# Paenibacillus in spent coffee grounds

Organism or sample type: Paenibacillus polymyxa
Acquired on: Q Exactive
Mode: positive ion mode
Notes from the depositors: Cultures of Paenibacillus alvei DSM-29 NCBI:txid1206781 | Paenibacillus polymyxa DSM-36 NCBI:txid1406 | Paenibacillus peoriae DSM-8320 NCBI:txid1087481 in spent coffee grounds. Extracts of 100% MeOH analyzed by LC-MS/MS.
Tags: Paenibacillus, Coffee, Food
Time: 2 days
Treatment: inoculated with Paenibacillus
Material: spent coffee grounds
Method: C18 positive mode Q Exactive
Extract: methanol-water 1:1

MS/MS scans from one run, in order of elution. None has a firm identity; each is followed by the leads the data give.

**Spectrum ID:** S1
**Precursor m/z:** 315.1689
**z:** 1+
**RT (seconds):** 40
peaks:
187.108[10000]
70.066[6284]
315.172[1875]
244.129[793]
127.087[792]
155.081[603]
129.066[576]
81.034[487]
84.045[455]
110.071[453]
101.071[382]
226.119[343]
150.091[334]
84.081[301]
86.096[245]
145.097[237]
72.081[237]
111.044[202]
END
Unassigned.

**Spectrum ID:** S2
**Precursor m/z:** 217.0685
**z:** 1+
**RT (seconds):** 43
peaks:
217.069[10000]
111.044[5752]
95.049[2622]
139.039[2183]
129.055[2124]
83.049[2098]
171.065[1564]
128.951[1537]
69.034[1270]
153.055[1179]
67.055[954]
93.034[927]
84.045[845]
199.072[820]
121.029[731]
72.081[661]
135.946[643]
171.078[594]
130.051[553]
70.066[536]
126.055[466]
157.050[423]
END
Best ion formula, uncertain: C7H14NaO6+. Another ion of the same compound would help confirm this.
Assigned peaks: 217.069 C7H14NaO6+ (precursor); 157.050 C7H9O4+; 139.039 C7H7O3+; 129.055 C6H9O3+; 121.029 C7H5O2+; 111.044 C6H7O2+; 95.049 C6H7O+; 93.034 C6H5O+; 83.049 C5H7O+; 69.034 C4H5O+; 67.055 C5H7+

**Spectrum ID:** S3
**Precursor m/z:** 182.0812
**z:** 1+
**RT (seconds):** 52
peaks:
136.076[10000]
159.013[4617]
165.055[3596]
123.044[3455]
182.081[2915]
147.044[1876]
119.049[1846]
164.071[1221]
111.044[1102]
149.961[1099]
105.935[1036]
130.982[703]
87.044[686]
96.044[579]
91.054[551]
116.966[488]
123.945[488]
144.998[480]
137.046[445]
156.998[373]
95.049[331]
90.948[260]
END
[M+H]+ of C9H11NO3, probably Tyrosine, NC(Cc1ccc(O)cc1)C(=O)O. Class: Carboxylic acids and derivatives.
Possible structures for C9H11NO3 [M+H]+ (probability): Tyrosine, NC(Cc1ccc(O)cc1)C(=O)O (85%); something else (15%)
Assigned peaks: 182.081 C9H12NO3+ (precursor); 165.055 C9H9O3+; 164.071 C9H10NO2+; 147.044 C9H7O2+; 136.076 C8H10NO+ tyrosine immonium; 123.044 C7H7O2+; 119.049 C8H7O+; 111.044 C6H7O2+; 96.044 C5H6NO+; 91.054 C7H7+ benzyl/tropylium; 87.044 C4H7O2+

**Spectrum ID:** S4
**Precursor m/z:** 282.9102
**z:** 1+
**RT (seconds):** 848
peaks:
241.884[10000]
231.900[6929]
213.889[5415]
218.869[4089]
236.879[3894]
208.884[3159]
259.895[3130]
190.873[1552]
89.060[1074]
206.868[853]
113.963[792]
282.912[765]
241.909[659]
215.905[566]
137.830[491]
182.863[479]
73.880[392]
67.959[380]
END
Likely inorganic or metal-containing ion.
